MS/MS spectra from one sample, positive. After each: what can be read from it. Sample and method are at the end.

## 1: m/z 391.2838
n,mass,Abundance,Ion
1,81.0701,1277,C6H9+
2,105.0700,1243,C8H9+
3,107.0856,1789,C8H11+
4,119.0856,1289,C9H11+
5,133.1015,1529,C10H13+
6,135.1169,1410,C10H15+
7,145.1011,1310,C11H13+
8,147.1171,1490,C11H15+
9,161.1324,1286,C12H17+
10,193.1226,1365,C12H17O2+
11,213.1640,1872,C16H21+
12,309.2576,2112,C23H33+ (loss of CH6O4)
13,337.2521,2254,C24H33O+ (loss of 3 H2O)
14,355.2636,9999,C24H35O2+ (loss of 2 H2O)
Assignment: Likely formula C24H38O4 ([M+H]+, ion C24H39O4+). Class: Steroids and steroid derivatives. Observed at 4.2 min.
Possible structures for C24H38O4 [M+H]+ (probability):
  3alpha,12beta-Dihydroxy-5beta-chol-9(11)-en-24-oic Acid, CC(CCC(=O)O)C1CCC2C3CCC4CC(O)CCC4(C)C3=CC(O)C12C, p=15%
  3beta-Hydroxy-11-oxo-5beta-cholan-24-oic Acid, CC(CCC(=O)O)C1CCC2C3CCC4CC(O)CCC4(C)C3C(=O)CC12C, p=8%
  3alpha,7beta-Dihydroxy-5beta-chol-22-en-24-oic Acid, CC(C=CC(=O)O)C1CCC2C3C(O)CC4CC(O)CCC4(C)C3CCC12C, p=6%
  7beta-Hydroxy-12-oxo-5beta-cholan-24-oic Acid, CC(CCC(=O)O)C1CCC2C3C(O)CC4CCCCC4(C)C3CC(=O)C12C, p=5%
  3beta,6beta-Dihydroxychol-4-en-24-oic Acid, CC(CCC(=O)O)C1CCC2C3CC(O)C4=CC(O)CCC4(C)C3CCC12C, p=4%
  something else, p=62%

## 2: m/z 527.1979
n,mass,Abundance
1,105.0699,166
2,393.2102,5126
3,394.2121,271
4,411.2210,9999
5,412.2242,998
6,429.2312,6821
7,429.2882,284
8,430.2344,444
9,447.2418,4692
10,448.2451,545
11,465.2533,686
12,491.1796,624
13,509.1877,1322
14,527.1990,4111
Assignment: Precursor loses H2O to 509.1877, SO3 to 447.2418. No formula scored well. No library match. Observed at 4.2 min.

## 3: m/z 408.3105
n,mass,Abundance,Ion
1,81.0701,583,C6H9+
2,95.0855,588,C7H11+
3,107.0856,498,C8H11+
4,133.1010,428,C10H13+
5,159.1166,1188,C12H15+
6,161.1333,407,C12H17+
7,199.1475,339,
8,213.1642,961,C16H21+
9,227.1799,473,
10,241.1958,395,
11,319.2445,392,
12,355.2632,9999,C24H35O2+ (loss of 2 H2O + NH3)
13,356.2671,369,
14,373.2730,2654,C24H37O3+ (loss of H2O + NH3)
Assignment: Tentatively 7alpha-hydroxy-3-oxo-5beta-cholan-24-oate, CC(CCC(=O)O)C1CCC2C3C(O)CC4CC(=O)CCC4(C)C3CCC12C or a related isomer (C24H38O4, [M+NH4]+). Class: Steroids and steroid derivatives. Observed at 4.3 min.
Possible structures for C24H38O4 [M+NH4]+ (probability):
  Apocholic acid, CC(CCC(=O)O)C1CCC2=C3CCC4CC(O)CCC4(C)C3CC(O)C21C, p=30%
  7alpha-hydroxy-3-oxo-5beta-cholan-24-oate, CC(CCC(=O)O)C1CCC2C3C(O)CC4CC(=O)CCC4(C)C3CCC12C, p=12%
  something else, p=58%

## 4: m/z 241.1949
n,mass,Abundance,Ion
1,81.0701,626,C6H9+
2,95.0856,521,C7H11+
3,105.0700,632,C8H9+
4,119.0855,531,C9H11+
5,131.0851,643,C10H11+
6,133.1012,554,C10H13+
7,145.1012,1042,C11H13+ (loss of C7H12)
8,147.1172,775,C11H15+ (loss of C7H10)
9,157.1010,475,C12H13+ (loss of C6H12)
10,159.1177,592,C12H15+ (loss of C6H10)
11,171.1171,699,C13H15+ (loss of C5H10)
12,185.1327,1042,C14H17+ (loss of C4H8)
13,199.1486,751,C15H19+ (loss of C3H6)
14,241.1951,9999,precursor
Assignment: Likely formula C18H28O2 ([M+H-2H2O]+, ion C18H25+). Observed at 4.3 min.
Possible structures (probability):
  19 norandrosterone, CC12CCC3C4CCC(O)CC4CCC3C1CCC2=O as [M+H-2H2O]+, p=26%
  CC1=C2CCC3C4=C(CCC3C2CC1)CC(O)CC4 as [M+H-H2O]+, p=8%
  CC12CCC3C4=C(CCCC4)CCC3C1CCC2=O as [M+H-H2O]+, p=3%
  something else, p=63%

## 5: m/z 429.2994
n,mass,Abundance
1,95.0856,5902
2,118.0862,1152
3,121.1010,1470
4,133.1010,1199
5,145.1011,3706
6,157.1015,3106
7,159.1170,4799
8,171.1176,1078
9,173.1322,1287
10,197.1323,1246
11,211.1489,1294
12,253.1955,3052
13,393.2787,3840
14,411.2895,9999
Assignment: Precursor loses H2O to 411.2895, 2 H2O to 393.2787. By mass alone: 173.1322 C13H17+, 171.1176 C13H15+, 159.1170 C12H15+, 157.1015 C12H13+, 145.1011 C11H13+, 133.1010 C10H13+, 121.1010 C9H13+, 118.0862 C5H12NO2+, 95.0856 C7H11+. No formula scored well. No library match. Observed at 4.3 min.

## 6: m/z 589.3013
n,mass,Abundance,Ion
1,297.1228,959,C17H17N2O3+
2,299.1389,1914,C17H19N2O3+
3,301.1549,865,C17H21N2O3+
4,333.1840,2700,
5,346.1917,5131,C22H24N3O+
6,348.2063,4087,C22H26N3O+
7,392.1965,1595,C23H26N3O3+
8,405.2034,1284,C21H29N2O6+
9,406.2134,2320,C24H28N3O3+
10,421.2350,1462,C22H33N2O6+
11,464.2178,9999,C26H30N3O5+
12,465.2250,4912,C26H31N3O5+•
13,466.2337,1290,C26H32N3O5+
14,589.2986,1661,precursor
Assignment: Likely formula C33H40N4O6 ([M+H]+, ion C33H41N4O6+). Class: Tetrapyrroles and derivatives. Observed at 4.3 min.
Possible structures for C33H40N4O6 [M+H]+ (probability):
  CC=C1C(=CC2=NC(=Cc3[nH]c(CC4NC(=O)C(CC)=C4C)c(C)c3CCC(=O)O)C(CCC(=O)O)=C2C)NC(=O)C1C (in silico), p=10%
  something else, p=90%

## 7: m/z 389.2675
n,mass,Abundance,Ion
1,81.0701,1018,C6H9+
2,93.0701,1006,C7H9+
3,95.0856,1111,C7H11+
4,105.0698,826,C8H9+
5,107.0857,820,C8H11+
6,157.1011,1343,C12H13+
7,163.1123,913,C11H15O+
8,209.1324,899,C16H17+
9,211.1495,868,
10,227.1442,889,
11,335.2362,4172,C24H31O+ (loss of 3 H2O)
12,353.2479,9999,C24H33O2+ (loss of 2 H2O)
13,371.2576,6723,C24H35O3+ (loss of H2O)
14,389.2701,4763,precursor
Assignment: [M+H-2H2O]+ of C24H40O6; probably CC(CCC(=O)O)C1CCC2C3C(O)C(O)C4CC(O)CCC4(C)C3CC(O)C12C or a near isomer. Class: Steroids and steroid derivatives. Observed at 4.3 min.
Possible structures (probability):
  3beta,7alpha,12alpha-Trihydroxychol-5-en-24-oic Acid, CC(CCC(=O)O)C1CCC2C3C(O)C=C4CC(O)CCC4(C)C3CC(O)C12C as [M+H-H2O]+, p=11%
  CC(CCC(=O)O)C1CCC2C3C(O)C(O)C4CC(O)CCC4(C)C3CC(O)C12C as [M+H-2H2O]+, p=5%
  CC(CCC(=O)O)C1CCC2C3C(=O)C(O)C4CC(O)CCC4(C)C3CCC12C as [M+H-H2O]+, p=4%
  something else, p=80%

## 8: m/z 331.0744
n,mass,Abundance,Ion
1,67.0546,266,
2,71.9825,209,
3,95.0855,361,
4,118.8519,227,
5,156.0069,227,
6,223.8313,264,
7,228.0478,9999,C13H10NOS+
8,229.0498,320,
9,274.0531,1676,C14H12NO3S+ (loss of C2H3NO)
10,315.0520,292,
11,331.0791,2580,
Assignment: Best ion formula, uncertain: C16H15N2O4S+. Class: Carboxylic acids and derivatives. Observed at 4.4 min.
Possible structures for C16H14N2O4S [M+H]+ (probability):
  CC(C(=O)NCC(=O)O)c1ccc2oc(-c3cccs3)nc2c1 (in silico), p=12%
  something else, p=88%

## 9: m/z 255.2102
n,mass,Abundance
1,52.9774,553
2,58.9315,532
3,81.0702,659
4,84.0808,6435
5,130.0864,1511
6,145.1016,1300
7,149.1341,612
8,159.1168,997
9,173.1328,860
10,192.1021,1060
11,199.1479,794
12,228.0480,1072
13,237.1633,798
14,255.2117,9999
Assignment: Precursor loses C4H8 to 199.1479. By mass alone: 173.1328 C13H17+, 159.1168 C12H15+, 145.1016 C11H13+, 81.0702 C6H9+. No formula scored well. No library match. Observed at 4.4 min.

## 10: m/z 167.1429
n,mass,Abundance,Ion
1,55.0548,1406,C4H7+
2,69.0702,3327,C5H9+ (loss of C6H10O)
3,81.0699,1814,C6H9+ (loss of C5H10O)
4,83.0857,3347,C6H11+ (loss of C5H8O)
5,84.9598,7187,
6,93.0699,2412,C7H9+ (loss of C4H10O)
7,95.0855,2108,C7H11+ (loss of C4H8O)
8,102.9703,1465,
9,107.0855,2871,C8H11+ (loss of C3H8O)
10,109.1011,1510,C8H13+ (loss of C3H6O)
11,111.0808,1534,C7H11O+ (loss of C4H8)
12,121.1013,2092,C9H13+ (loss of C2H6O)
13,149.1325,6816,C11H17+ (loss of H2O)
14,167.1432,9999,precursor
Assignment: Ion formula C11H19O+; adduct and structure open. Observed at 4.4 min.

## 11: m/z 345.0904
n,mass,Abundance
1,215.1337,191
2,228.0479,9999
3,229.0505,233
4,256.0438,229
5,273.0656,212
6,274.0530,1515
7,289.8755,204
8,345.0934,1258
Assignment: Tentative formulas, best first: C17H17N2O4S+ (80% of fragment height). Top candidate: [M+H]+ of C17H16N2O4S. If C17H17N2O4S+: main product ions: 274.0530 C14H12NO3S+, 228.0479 C13H10NOS+. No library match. Observed at 4.4 min.

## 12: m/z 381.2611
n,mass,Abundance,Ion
1,81.0699,765,C6H9+
2,95.0857,696,C7H11+
3,97.1321,678,
4,107.0853,785,C8H11+
5,145.1014,697,C11H13+
6,159.1165,810,C12H15+
7,161.1332,971,C12H17+
8,173.1329,669,C13H17+
9,234.2069,565,
10,239.1794,671,C18H23+
11,337.1136,627,
12,343.1500,609,
13,381.2621,9999,precursor
Assignment: Best ion formula, uncertain: C20H38NaO5+. A better scan would help confirm this. Observed at 4.5 min.

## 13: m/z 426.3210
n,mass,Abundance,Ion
1,95.0854,1634,C7H11+
2,107.0853,1417,C8H11+
3,119.0855,1203,C9H11+
4,121.1011,1070,C9H13+
5,133.1010,1171,C10H13+
6,145.1013,1202,C11H13+
7,147.1167,1214,C11H15+
8,159.1169,2842,C12H15+
9,161.1328,2225,C12H17+
10,173.1327,1534,C13H17+
11,337.2524,3835,C24H33O+ (loss of H11NO4)
12,355.2635,9999,C24H35O2+ (loss of H9NO3)
13,356.2665,1214,
14,373.2740,3061,C24H37O3+ (loss of 2 H2O + NH3)
Assignment: Likely Muricholic acid, CC(CCC(=O)O)C1CCC2C3C(O)C(O)C4CC(O)CCC4(C)C3CCC12C (C24H40O5, [M+NH4]+). Class: Steroids and steroid derivatives. Observed at 4.5 min.
Possible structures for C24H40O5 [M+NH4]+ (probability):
  Muricholic acid, CC(CCC(=O)O)C1CCC2C3C(O)C(O)C4CC(O)CCC4(C)C3CCC12C, p=73%
  CC(CCC(=O)O)C1CCC2C3C(O)CC4CC(O)CCC4(C)C3C(O)CC12C, p=5%
  something else, p=22%

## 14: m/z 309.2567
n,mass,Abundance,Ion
1,81.0699,1056,C6H9+
2,93.0699,432,C7H9+
3,95.0853,980,C7H11+
4,107.0853,908,C8H11+
5,109.1007,408,C8H13+
6,121.1008,898,C9H13+
7,135.1168,724,C10H15+
8,145.1010,692,C11H13+
9,147.1164,1052,C11H15+
10,159.1165,1158,C12H15+
11,161.1323,918,C12H17+
12,199.1475,1198,C15H19+
13,213.1636,1033,C16H21+ (loss of C7H12)
14,309.2563,9999,precursor
Assignment: Best ion formula, uncertain: C23H33+. This ion alone may not settle the call. Observed at 4.5 min.

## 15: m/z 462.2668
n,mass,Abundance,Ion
1,107.0856,945,C8H11+
2,126.0219,9999,C2H8NO3S+
3,159.1172,2474,C12H15+
4,199.1482,2522,C15H19+
5,208.0635,2173,C7H14NO4S+
6,209.1324,3750,C16H17+
7,225.1635,969,C17H21+
8,227.1431,2597,C16H19O+
9,227.1790,1839,C17H23+
10,241.1954,1028,C18H25+
11,295.2421,940,C22H31+
12,319.2412,3982,C24H31+
13,337.2525,8310,C24H33O+
14,462.2650,6542,precursor
Assignment: Best ion formula, uncertain: C26H40NO4S+. Observed at 4.5 min.

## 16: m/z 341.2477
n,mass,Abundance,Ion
1,95.0858,618,C7H11+
2,107.0853,685,C8H11+
3,119.0852,576,C9H11+
4,131.0854,668,C10H11+
5,145.1013,1261,C11H13+
6,147.1166,752,C11H15+
7,159.1182,1041,
8,171.1173,721,C13H15+
9,213.1272,735,C15H17O+
10,213.1634,1315,C16H21+
11,281.2269,590,C21H29+ (loss of C2H4O2)
12,300.1945,1380,
13,323.2359,1355,C23H31O+ (loss of H2O)
14,341.2477,9999,precursor
Assignment: Ion formula C23H33O2+; adduct and structure open. Observed at 4.6 min.
Possible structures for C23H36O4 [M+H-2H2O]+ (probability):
  CC(CC(=O)O)C1CCC2C3CCC4CC(O)CCC4(C)C3CC(=O)C12C, p=22%
  Nor-3k, 7a-COOH, CC(CC(=O)O)C1CCC2C3C(O)CC4CC(=O)CCC4(C)C3CCC12C, p=20%
  CC12CCC(O)CC1CCC1C2CC(=O)C2(C)C(CCCC(=O)O)CCC12, p=6%
  something else, p=52%

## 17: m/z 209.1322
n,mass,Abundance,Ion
1,93.0701,650,C7H9+
2,95.0856,2062,C7H11+
3,107.0857,2768,C8H11+
4,119.0855,595,C9H11+ (loss of C7H6)
5,131.0857,2301,C10H11+ (loss of C6H6)
6,145.1008,1355,C11H13+ (loss of C5H4)
7,147.1172,1539,
8,149.0599,1177,
9,149.1323,1395,
10,173.1328,3381,
11,179.0855,585,C14H11+ (loss of C2H6)
12,191.1433,1588,
13,194.1091,696,C15H14+•
14,209.1329,9999,precursor
Assignment: Best ion formula, uncertain: C16H17+. A better scan would help confirm this. Observed at 4.6 min.
Possible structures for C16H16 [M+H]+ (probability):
  cyclohexadecaoctaene, C1=CC=CC=CC=CC=CC=CC=CC=C1, p=10%
  something else, p=90%

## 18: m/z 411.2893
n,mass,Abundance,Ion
1,93.0700,1909,C7H9+
2,95.0858,2406,C7H11+
3,105.0700,1971,C8H9+
4,107.0856,2983,C8H11+
5,109.1013,2156,C8H13+
6,118.0861,6083,
7,145.1011,1979,C11H13+
8,159.1167,1977,C12H15+
9,161.1326,1747,C12H17+
10,253.1944,2861,C19H25+
11,281.2254,1968,C21H29+
12,295.2401,1676,
13,393.2790,1733,C27H37O2+ (loss of H2O)
14,411.2888,9999,precursor
Assignment: Best ion formula, uncertain: C27H39O3+. Observed at 4.6 min.

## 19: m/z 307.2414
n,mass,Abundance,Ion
1,81.0701,801,C6H9+
2,105.0701,404,C8H9+
3,107.0855,360,C8H11+
4,109.1013,385,C8H13+
5,133.1010,290,C10H13+
6,145.1012,1144,C11H13+
7,147.1164,439,C11H15+
8,169.1018,233,C13H13+
9,197.1324,1228,C15H17+
10,199.1480,284,C15H19+
11,211.1485,403,C16H19+ (loss of C7H12)
12,213.1636,476,C16H21+ (loss of C7H10)
13,251.1784,290,
14,307.2417,9999,precursor
Assignment: Best ion formula, uncertain: C23H31+. Observed at 4.6 min.

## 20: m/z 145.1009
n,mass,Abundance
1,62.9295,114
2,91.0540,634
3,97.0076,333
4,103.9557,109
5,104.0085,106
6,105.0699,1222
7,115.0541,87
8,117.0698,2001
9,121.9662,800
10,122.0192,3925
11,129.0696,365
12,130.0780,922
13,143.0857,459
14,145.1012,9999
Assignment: Ion formula C11H13+; adduct and structure open. Observed at 4.7 min.

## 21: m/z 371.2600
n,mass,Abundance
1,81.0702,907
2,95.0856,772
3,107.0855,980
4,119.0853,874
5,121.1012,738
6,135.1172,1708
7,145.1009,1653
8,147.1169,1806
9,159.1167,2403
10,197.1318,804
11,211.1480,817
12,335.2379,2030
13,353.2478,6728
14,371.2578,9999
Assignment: By mass alone: 159.1167 C12H15+, 147.1169 C11H15+, 145.1009 C11H13+, 135.1172 C10H15+, 121.1012 C9H13+, 119.0853 C9H11+, 107.0855 C8H11+, 95.0856 C7H11+, 81.0702 C6H9+. No formula scored well. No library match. Observed at 4.7 min.

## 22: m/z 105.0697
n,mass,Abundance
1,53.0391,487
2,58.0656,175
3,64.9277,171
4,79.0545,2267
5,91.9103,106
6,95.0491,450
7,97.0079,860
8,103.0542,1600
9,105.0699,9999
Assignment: Ion formula C8H9+; adduct and structure open. Observed at 4.7 min.

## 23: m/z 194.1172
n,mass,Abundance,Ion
1,58.0656,1549,C3H8N+
2,67.0547,126,
3,81.0337,176,
4,95.0855,204,
5,105.0699,160,
6,107.0490,386,C7H7O+ (loss of C4H9NO)
7,119.0857,183,
8,133.1014,175,
9,135.0440,5722,C8H7O2+ (loss of C3H9N)
10,135.1165,151,
11,147.1171,173,
12,175.1479,191,
13,176.1513,169,
14,194.1176,9999,precursor
Assignment: [M]+ of C11H16NO2; best candidate, uncertain: (4-carboxyphenyl)methyl-trimethylazanium, C[N+](C)(C)Cc1ccc(C(=O)O)cc1. Observed at 4.7 min.
Possible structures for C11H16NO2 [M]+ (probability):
  (4-carboxyphenyl)methyl-trimethylazanium, C[N+](C)(C)Cc1ccc(C(=O)O)cc1, p=56%
  (3-carboxyphenyl)methyl-trimethylazanium, C[N+](C)(C)Cc1cccc(C(=O)O)c1, p=6%
  something else, p=38%

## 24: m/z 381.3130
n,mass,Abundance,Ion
1,69.0700,818,C5H9+
2,72.0811,3330,
3,81.0701,754,C6H9+
4,95.0854,969,C7H11+
5,109.1012,1817,C8H13+
6,121.1011,798,C9H13+
7,135.1169,925,C10H15+
8,149.1325,1821,C11H17+
9,159.1171,787,C12H15+
10,161.1327,1819,C12H17+
11,219.1744,1974,C15H23O+
12,346.2734,940,
13,363.3016,2031,
14,381.3137,9999,precursor
Assignment: Best ion formula, uncertain: C27H41O+. A better scan would help confirm this. Observed at 4.8 min.

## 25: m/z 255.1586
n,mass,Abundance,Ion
1,53.0671,322,
2,57.0703,744,C4H9+
3,91.9126,385,
4,95.0859,416,C7H11+
5,107.0860,644,C8H11+
6,109.1013,876,C8H13+
7,125.0962,584,C8H13O+
8,139.0748,697,C8H11O2+
9,151.1481,612,C11H19+
10,173.1317,471,C13H17+ (loss of CH6O4)
11,193.1590,528,C13H21O+ (loss of CH2O3)
12,195.1380,9999,C12H19O2+ (loss of C2H4O2)
13,214.1110,939,
14,223.1172,648,
Assignment: Likely formula C14H22O4 ([M+H]+, ion C14H23O4+). Observed at 4.8 min.

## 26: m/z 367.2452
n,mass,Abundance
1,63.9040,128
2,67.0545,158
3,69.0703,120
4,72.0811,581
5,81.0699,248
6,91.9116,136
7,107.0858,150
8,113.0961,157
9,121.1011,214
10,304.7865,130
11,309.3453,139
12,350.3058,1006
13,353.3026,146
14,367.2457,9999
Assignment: Best ion formula, uncertain: C19H36NaO5+. A better scan would help confirm this. Observed at 4.9 min.

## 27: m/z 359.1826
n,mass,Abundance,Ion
1,71.0025,136,
2,107.0856,279,C8H11+
3,109.1014,160,C8H13+
4,138.8352,176,
5,179.0067,131,
6,241.8079,185,
7,263.7631,157,
8,282.8560,150,
9,341.1720,1200,C19H26NaO4+ (loss of H2O)
10,359.1828,9999,precursor
Assignment: Best ion formula, uncertain: C19H28NaO5+. Observed at 4.9 min.

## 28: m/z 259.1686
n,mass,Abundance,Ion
1,101.0597,1687,C5H9O2+
2,119.0854,2018,C9H11+
3,131.0858,759,C10H11+
4,143.0854,1592,C11H11+
5,145.1012,2038,C11H13+
6,157.1013,1610,C12H13+
7,159.1170,6767,C12H15+
8,171.1169,2021,C13H15+ (loss of C4H8O2)
9,199.1482,2236,C15H19+ (loss of C2H4O2)
10,213.1638,6996,C16H21+ (loss of CH2O2)
11,215.1195,1849,
12,224.1247,9999,
13,241.1580,1428,C17H21O+ (loss of H2O)
14,259.1692,9232,precursor
Assignment: Ion formula C17H23O2+; adduct and structure open. Observed at 4.9 min.

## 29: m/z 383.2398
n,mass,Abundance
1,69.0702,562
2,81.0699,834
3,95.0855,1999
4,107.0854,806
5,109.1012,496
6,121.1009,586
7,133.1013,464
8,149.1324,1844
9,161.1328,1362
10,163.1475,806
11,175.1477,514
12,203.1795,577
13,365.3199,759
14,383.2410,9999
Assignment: By mass alone: 161.1328 C12H17+, 149.1324 C11H17+, 133.1013 C10H13+, 121.1009 C9H13+, 109.1012 C8H13+, 107.0854 C8H11+, 95.0855 C7H11+, 81.0699 C6H9+, 69.0702 C5H9+. Tentative formulas, best first: C19H36NaO6+ (84% of fragment height); C25H35OS+ (80% of fragment height). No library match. Observed at 5.0 min.

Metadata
Species: Mus musculus
Instrument: Q Exactive
Method: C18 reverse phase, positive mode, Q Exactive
Time: day -1
Strain: C57BL/6N
Material: feces
Social defeat: SHC
Latitude and longitude as deposited: 40.10 N, 107.25 W
Treatment: vehicle (borate-buffered saline)
Setting: chronic disruption of rhythms
Project: ONR Primary - Stool
